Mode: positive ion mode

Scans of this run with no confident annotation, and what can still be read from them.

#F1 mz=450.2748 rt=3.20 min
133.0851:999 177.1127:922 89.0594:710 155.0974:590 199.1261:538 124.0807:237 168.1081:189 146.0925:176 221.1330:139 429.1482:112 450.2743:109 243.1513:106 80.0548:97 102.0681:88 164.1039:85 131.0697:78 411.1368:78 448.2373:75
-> Small ions: 89.0594 C4H9O2+. Possible markers: 89.0594 (polyethylene glycol unit). Formula: undetermined. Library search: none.

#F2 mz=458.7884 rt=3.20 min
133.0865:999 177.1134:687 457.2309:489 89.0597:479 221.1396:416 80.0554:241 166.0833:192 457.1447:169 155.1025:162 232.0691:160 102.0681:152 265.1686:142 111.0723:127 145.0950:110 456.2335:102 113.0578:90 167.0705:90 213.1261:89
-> Small ions: 167.0705 C9H11O3+, 89.0597 C4H9O2+. Possible markers: 89.0597 (polyethylene glycol unit). Formula: undetermined. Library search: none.

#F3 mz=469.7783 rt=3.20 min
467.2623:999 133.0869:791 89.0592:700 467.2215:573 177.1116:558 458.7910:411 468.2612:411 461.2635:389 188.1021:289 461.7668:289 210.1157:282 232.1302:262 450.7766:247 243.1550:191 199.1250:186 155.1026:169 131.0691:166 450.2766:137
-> Small ions: 89.0592 C4H9O2+. Possible markers: 89.0592 (polyethylene glycol unit). Formula: undetermined. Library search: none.

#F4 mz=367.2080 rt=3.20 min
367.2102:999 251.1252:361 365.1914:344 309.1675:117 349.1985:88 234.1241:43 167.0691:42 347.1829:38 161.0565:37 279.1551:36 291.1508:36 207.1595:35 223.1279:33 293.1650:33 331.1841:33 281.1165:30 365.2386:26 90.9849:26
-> The ion is C18H32NaO6+. This scan alone may not settle the call.

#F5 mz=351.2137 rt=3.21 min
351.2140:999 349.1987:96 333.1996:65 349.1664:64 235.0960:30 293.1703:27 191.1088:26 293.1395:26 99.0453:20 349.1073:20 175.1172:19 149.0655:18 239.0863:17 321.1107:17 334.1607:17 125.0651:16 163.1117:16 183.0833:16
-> Ion formula probably C18H32NaO5+. This spectrum alone may not be enough to confirm it.

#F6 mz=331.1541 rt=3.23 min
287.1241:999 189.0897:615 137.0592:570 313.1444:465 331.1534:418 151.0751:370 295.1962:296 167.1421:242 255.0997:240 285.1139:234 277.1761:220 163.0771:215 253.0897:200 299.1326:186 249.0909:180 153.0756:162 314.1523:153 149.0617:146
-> Precursor loses H2O to 313.1444. Fragments: 313.1444 C19H21O4+, 189.0897 C12H13O2+, 137.0592 C8H9O2+. The ion is C19H23O5+.

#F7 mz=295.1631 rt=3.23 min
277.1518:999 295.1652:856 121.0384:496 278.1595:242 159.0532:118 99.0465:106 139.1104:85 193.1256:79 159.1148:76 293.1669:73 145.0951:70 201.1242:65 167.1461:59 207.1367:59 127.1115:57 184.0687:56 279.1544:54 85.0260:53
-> Precursor loses H2O to 277.1518. Small ions: 127.1115 C8H15O+. Formula: undetermined. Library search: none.

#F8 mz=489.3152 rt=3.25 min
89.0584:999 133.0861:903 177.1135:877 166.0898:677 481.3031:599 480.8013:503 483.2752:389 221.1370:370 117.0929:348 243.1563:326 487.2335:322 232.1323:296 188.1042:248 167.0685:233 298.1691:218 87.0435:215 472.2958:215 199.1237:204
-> Small ions: 133.0861 C6H13O3+, 87.0435 C4H7O2+. Possible markers: 133.0861 (polyethylene glycol unit). Formula: undetermined. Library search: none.

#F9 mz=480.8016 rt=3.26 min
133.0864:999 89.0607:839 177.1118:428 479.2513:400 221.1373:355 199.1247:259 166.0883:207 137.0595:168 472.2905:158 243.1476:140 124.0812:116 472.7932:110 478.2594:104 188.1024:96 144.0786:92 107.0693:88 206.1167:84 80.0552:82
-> Small ions: 133.0864 C6H13O3+, 107.0693 C4H11O3+. Possible markers: 133.0864 (polyethylene glycol unit). Formula: undetermined. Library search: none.

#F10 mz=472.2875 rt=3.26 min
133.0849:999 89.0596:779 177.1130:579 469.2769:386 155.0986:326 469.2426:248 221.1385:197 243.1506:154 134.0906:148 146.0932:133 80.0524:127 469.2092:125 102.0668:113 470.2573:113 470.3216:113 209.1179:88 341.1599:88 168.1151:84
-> Ion formula probably C24H42NO8+. This scan alone may not settle the call.

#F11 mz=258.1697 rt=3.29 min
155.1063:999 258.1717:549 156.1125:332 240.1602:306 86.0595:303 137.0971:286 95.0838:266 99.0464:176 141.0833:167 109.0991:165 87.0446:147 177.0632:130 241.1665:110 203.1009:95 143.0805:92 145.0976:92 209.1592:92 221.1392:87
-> Small ions: 87.0446 C4H7O2+, 86.0595 C4H8NO+. Formula: undetermined. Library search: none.

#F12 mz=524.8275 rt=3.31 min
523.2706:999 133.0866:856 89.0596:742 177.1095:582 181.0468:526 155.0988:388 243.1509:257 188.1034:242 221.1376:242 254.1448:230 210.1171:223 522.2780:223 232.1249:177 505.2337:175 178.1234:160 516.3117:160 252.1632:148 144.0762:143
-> Small ions: 144.0762 C5H10N3O2+, 89.0596 C4H9O2+. Possible markers: 89.0596 (polyethylene glycol unit). Formula: undetermined. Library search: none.

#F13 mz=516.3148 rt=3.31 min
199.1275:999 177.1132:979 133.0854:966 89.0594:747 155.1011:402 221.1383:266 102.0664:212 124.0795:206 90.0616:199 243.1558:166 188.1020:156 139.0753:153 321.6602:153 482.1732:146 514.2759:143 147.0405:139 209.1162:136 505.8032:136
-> Ion formula probably C26H46NO9+. This scan alone may not settle the call.

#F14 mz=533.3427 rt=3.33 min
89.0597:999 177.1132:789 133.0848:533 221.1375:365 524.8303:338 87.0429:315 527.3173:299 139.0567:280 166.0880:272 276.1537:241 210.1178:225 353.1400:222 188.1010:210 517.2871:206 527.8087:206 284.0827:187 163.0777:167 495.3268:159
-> Ion formula probably C26H49N2O9+. This ion alone may not settle the call.

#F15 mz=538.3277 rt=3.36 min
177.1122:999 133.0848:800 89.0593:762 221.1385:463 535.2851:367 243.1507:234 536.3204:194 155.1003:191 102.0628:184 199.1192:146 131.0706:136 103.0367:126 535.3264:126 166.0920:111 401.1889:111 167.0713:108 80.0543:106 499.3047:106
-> Small ions: 131.0706 C6H11O3+, 89.0593 C4H9O2+. Possible markers: 89.0593 (polyethylene glycol unit). Formula: undetermined. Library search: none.

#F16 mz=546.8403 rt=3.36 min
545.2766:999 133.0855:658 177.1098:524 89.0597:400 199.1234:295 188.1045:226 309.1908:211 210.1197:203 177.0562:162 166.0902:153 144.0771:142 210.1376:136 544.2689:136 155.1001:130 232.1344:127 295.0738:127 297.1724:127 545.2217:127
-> Small ions: 89.0597 C4H9O2+. Possible markers: 89.0597 (polyethylene glycol unit). Formula: undetermined. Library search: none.

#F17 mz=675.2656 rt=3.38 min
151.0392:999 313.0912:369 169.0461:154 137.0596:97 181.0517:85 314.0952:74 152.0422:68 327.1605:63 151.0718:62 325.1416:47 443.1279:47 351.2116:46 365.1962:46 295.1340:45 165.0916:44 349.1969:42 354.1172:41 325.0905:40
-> Ion formula probably C34H43O14+. This scan alone may not settle the call.
Chance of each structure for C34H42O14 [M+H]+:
0.15 COc1cc(CC(CO)C(CO)Cc2ccc(OC3OC(COC(=O)c4ccc(O)c(OC)c4)C(O)C(O)C3O)c(OC)c2)ccc1O
0.85 none of these

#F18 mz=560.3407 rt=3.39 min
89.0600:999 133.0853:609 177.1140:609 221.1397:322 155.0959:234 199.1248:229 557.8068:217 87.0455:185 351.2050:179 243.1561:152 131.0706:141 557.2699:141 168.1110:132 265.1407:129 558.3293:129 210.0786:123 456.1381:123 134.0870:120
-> Ion formula probably C28H50NO10+. This scan alone may not settle the call.

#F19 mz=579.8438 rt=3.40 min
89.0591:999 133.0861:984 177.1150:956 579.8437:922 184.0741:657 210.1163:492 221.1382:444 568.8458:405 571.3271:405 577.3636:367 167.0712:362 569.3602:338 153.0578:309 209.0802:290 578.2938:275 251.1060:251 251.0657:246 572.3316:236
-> Small ions: 133.0861 C6H13O3+, 89.0591 C4H9O2+. Possible markers: 133.0861 (polyethylene glycol unit), 89.0591 (polyethylene glycol unit). Formula: undetermined. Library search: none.

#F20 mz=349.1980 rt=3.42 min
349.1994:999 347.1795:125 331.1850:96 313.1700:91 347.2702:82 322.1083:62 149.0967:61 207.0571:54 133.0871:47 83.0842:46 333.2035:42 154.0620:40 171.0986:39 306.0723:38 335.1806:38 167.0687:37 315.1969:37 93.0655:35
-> Formula: undetermined. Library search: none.

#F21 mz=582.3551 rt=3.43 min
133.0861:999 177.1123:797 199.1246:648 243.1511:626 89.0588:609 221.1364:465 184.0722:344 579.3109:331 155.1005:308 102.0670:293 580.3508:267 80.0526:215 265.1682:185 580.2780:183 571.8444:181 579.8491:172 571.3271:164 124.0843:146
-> Small ions: 133.0861 C6H13O3+, 89.0588 C4H9O2+. Possible markers: 133.0861 (polyethylene glycol unit), 89.0588 (polyethylene glycol unit). Formula: undetermined. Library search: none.

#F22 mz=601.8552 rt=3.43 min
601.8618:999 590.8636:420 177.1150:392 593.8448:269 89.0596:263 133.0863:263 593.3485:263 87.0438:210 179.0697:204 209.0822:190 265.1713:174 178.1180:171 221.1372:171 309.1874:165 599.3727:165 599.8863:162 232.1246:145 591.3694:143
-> Small ions: 133.0863 C6H13O3+, 89.0596 C4H9O2+, 87.0438 C4H7O2+. Possible markers: 133.0863 (polyethylene glycol unit), 89.0596 (polyethylene glycol unit). Formula: undetermined. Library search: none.

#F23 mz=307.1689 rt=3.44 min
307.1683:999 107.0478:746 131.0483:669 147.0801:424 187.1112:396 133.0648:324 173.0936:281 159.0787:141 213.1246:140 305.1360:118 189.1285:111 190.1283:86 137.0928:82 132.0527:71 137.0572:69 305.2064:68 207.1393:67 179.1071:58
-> The ion is C21H23O2+. Possibly formed in the source.

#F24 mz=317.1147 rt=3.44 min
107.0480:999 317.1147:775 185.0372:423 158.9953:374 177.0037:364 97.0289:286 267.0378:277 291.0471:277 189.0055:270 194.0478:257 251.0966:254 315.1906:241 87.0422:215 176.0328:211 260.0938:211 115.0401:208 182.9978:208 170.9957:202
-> Small ions: 97.0289 C5H5O2+. Formula: undetermined. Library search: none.

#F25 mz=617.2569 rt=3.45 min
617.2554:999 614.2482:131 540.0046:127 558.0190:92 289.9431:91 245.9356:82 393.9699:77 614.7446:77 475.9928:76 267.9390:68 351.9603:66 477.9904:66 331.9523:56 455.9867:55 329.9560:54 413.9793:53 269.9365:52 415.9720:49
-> Ion formula probably C30H42NaO12+. This scan alone may not settle the call.
